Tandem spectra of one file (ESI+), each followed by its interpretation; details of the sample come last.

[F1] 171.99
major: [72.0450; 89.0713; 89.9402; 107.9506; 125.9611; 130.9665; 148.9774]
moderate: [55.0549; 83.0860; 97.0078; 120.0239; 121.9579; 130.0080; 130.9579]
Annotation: Likely inorganic or metal-containing ion. Observed at 4.2 min.

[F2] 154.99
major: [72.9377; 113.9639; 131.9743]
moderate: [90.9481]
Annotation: Likely inorganic or metal-containing ion. Observed at 4.2 min.

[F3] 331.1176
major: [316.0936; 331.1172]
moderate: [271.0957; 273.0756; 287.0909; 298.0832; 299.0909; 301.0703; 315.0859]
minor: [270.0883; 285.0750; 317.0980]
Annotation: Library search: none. No confident formula. Observed at 4.1 min.

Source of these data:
Source: Euphorbiaceae
MS platform: Q-Exactive Plus
Preparation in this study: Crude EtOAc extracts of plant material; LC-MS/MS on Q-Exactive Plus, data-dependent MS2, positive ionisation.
Material: plant crude extract
Setting: New Caledonia
Method: Q-Exactive Plus, ddMS2, positive mode
Extract: ethyl acetate
Study: New Caledonian Euphorbiaceae part2
